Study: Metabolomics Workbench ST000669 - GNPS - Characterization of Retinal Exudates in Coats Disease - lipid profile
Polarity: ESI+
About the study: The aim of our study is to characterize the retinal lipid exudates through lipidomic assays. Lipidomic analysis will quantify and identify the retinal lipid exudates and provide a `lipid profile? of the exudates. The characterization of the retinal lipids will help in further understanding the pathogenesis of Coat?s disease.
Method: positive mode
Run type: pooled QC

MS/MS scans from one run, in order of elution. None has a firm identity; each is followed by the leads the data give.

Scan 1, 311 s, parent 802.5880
184.0728,266 = C5H15NO4P+ / 784.5835,1000 = C44H83NO8P+ (H2O lost) /
802.5955,536 = precursor
Annotation?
Tentatively the lipid PC 36:2;O (C44H84NO9P, [M+H]+).

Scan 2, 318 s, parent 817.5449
163.1104,30 / 217.1577,157 = C15H21O+ /
219.1739,859 = C15H23O+ / 260.1639,73 = C16H22NO2+ /
346.1767,198 = C18H24N3O4+ / 564.3418,666 = C33H46N3O5+ /
576.2682,32 / 632.3318,212 = C36H46N3O7+ /
688.3935,302 = C40H54N3O7+ / 744.4553,172 = C44H62N3O7+ (C4H11N lost) /
782.5094,259 = C48H68N3O6+ (H2O + NH3 lost) / 817.5438,1000 = precursor
Which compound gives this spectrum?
Likely formula C48H69N3O7 ([M+NH4]+, ion C48H73N4O7+).
Ranked candidates for C48H69N3O7 [M+NH4]+: CC(C)(C)c1cc(Cn2c(=O)n(Cc3cc(C(C)(C)C)c(O)c(C(C)(C)C)c3)c(=O)n(C(O)c3cc(C(C)(C)C)c(O)c(C(C)(C)C)c3)c2=O)cc(C(C)(C)C)c1O (in silico) 0.12 | CC(C)(C)c1cc(Cn2c(=O)n(Cc3cc(C(C)(C)C)c(O)c(C(C)(C)C)c3)c(=O)n(Cc3cc(C(C)(C)C)c(O)c(C(C)(C)CO)c3)c2=O)cc(C(C)(C)C)c1O (in silico) 0.04 | something else 0.84

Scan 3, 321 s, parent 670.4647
119.0852,271 = C9H11+ / 385.2939,33 /
519.3683,52 = C31H51O6+ / 653.4406,1000 = C40H61O7+ (NH3 lost) /
670.4641,451 = precursor
Identity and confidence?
Likely formula C40H60O7 ([M+NH4]+, ion C40H64NO7+).
Ranked candidates for C40H60O7 [M+NH4]+: CCCCCCCCCCCCCCCCCC(=O)OCC(O)C1OC(c2ccc(C)cc2)OC2COC(c3ccc(C)cc3)OC21 0.30 | CCCCCCCCCCCCCCCCCC(=O)OCC(O)C1OC(c2ccc(C)c(C)c2)OC2COC(c3ccccc3)OC21 (in silico) 0.03 | CCCCCCCCCCCCCCCC(=O)OCC(O)C1OC(c2ccc(CC)cc2)OC2COC(c3ccc(CC)cc3)OC21 (in silico) 0.03 | something else 0.64

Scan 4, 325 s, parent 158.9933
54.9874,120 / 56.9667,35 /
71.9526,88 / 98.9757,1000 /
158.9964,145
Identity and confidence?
Reads as inorganic or metal-containing ion.

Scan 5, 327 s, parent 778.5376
124.9996,6 / 184.0725,209 = C5H15NO4P+ /
281.0474,7 / 341.0250,7 /
355.0646,14 / 356.0639,8 /
357.0650,8 / 372.0909,7 /
413.2664,124 / 447.1171,7 /
505.1006,8 / 595.4723,7 /
719.4633,9 = C41H68O8P+ (C3H9N lost) / 743.1992,11 /
778.5341,1000 = precursor
What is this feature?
Likely formula C44H76NO8P ([M+H]+, ion C44H77NO8P+). A better scan would help confirm this.

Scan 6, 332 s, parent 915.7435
469.3317,760 = C30H45O4+ / 469.3617,1000 = C29H50NaO3+ /
720.5346,46
Identity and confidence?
Best ion formula, uncertain: C58H100NaO6+. Another ion of the same compound would help confirm this.

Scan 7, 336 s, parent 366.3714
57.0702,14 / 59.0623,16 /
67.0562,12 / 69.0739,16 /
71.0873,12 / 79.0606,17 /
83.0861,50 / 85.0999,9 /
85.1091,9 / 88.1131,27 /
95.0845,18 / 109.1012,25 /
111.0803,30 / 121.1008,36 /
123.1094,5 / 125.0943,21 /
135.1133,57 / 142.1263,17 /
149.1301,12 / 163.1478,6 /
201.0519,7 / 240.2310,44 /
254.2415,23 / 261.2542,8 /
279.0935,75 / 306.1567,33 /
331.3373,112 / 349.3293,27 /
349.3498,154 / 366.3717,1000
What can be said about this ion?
Best ion formula, uncertain: C24H48NO+. This spectrum alone may not be enough to confirm it.

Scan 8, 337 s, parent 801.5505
203.1433,60 = C14H19O+ / 219.1738,1000 = C15H23O+ /
728.4615,56 = C44H62N3O6+ (C4H11N lost) / 784.5242,289 = C48H70N3O6+ (NH3 lost) /
801.5471,490 = precursor
Best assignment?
Tentatively Irganox 3114, CC(C)(C)c1cc(Cn2c(=O)n(Cc3cc(C(C)(C)C)c(O)c(C(C)(C)C)c3)c(=O)n(Cc3cc(C(C)(C)C)c(O)c(C(C)(C)C)c3)c2=O)cc(C(C)(C)C)c1O (C48H69N3O6, [M+NH4]+).
Ranked candidates for C48H69N3O6 [M+NH4]+: Irganox 3114, CC(C)(C)c1cc(Cn2c(=O)n(Cc3cc(C(C)(C)C)c(O)c(C(C)(C)C)c3)c(=O)n(Cc3cc(C(C)(C)C)c(O)c(C(C)(C)C)c3)c2=O)cc(C(C)(C)C)c1O 0.66 | something else 0.34

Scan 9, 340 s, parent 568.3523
327.0728,42 / 383.1434,189 /
439.1999,543 = C26H32O4P+ / 495.2640,475 = C30H40O4P+ (C4H11N lost) /
551.3243,1000 = C34H48O4P+ (NH3 lost) / 568.3574,130 = precursor
Annotation?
Likely formula C34H47O4P ([M+NH4]+, ion C34H51NO4P+).
Ranked candidates for C34H47O4P [M+NH4]+: bis(2,4-ditert-butylphenyl) phenyl phosphate, CC(C)(C)c1ccc(OP(=O)(Oc2ccccc2)Oc2ccc(C(C)(C)C)cc2C(C)(C)C)c(C(C)(C)C)c1 0.22 | CC(C)(C)c1ccc(OP(=O)(Oc2ccc(C(C)(C)C)cc2)Oc2ccc(C(C)(C)C)cc2C(C)(C)C)cc1 (in silico) 0.12 | something else 0.66

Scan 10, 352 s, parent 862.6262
264.2676,291 = C18H34N+ / 282.2792,31 /
490.4951,29 / 502.4947,123 = C34H64NO+ /
520.5070,922 = C34H66NO2+ / 538.5182,142 = C34H68NO3+ /
682.5590,45 = C40H76NO7+ / 804.5501,70 = C42H78NO13+ (C4H10 lost) /
844.6111,946 = C46H86NO12+ (H2O lost) / 862.6182,1000 = precursor
What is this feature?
Tentatively the lipid Hex2Cer 34:1;O2 (C46H87NO13, [M+H]+).

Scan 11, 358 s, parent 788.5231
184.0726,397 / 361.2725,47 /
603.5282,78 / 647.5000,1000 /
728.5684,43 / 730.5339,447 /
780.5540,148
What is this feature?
The ion is C45H75NO8P+.

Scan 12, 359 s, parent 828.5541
146.9817,7 = C2H5NaO4P+ / 184.0732,16 /
623.4827,10 / 645.4796,164 /
769.4723,153 = C43H71NaO8P+ (C3H9N lost) / 810.5945,28 /
825.9205,8 / 828.5479,1000 = precursor
What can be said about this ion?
Best ion formula, uncertain: C46H80NNaO8P+. A better scan would help confirm this.

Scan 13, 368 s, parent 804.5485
146.9819,12 = C2H5NaO4P+ / 184.0735,36 /
599.5009,22 / 621.4831,122 /
745.4749,141 = C41H71NaO8P+ (C3H9N lost) / 801.9758,6 /
804.5480,1000 = precursor
Best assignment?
Likely formula C44H80NO8P ([M+Na]+, ion C44H80NNaO8P+). Class: Glycerophospholipids.

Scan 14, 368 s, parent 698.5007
119.0852,241 = C9H11+ / 547.3951,47 = C33H55O6+ /
681.4689,1000 = C42H65O7+ (NH3 lost) / 698.4956,438 = precursor
What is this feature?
Best ion formula, uncertain: C42H68NO7+.
Ranked candidates for C42H64O7 [M+NH4]+: CCCCCCCCCCCCCCCCCC(=O)OCC(O)C1OC(c2ccc(C)c(C)c2)OC2COC(c3ccc(C)c(C)c3)OC21 0.14 | something else 0.86

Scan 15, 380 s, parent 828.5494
146.9807,9 = C2H5NaO4P+ / 184.0731,59 /
478.3271,11 / 513.2403,6 /
623.5006,18 / 645.4838,165 /
769.4766,185 = C43H71NaO8P+ (C3H9N lost) / 770.5682,18 /
782.5671,7 / 783.5812,12 /
806.5681,60 / 807.5475,12 /
807.5756,18 / 828.5479,1000 = precursor
Best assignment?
Likely formula C46H80NO8P ([M+Na]+, ion C46H80NNaO8P+).

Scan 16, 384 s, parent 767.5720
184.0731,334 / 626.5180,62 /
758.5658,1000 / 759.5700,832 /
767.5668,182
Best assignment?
Best ion formula, uncertain: C44H81NO7P+. What was isolated is the M+1 isotope of that ion.
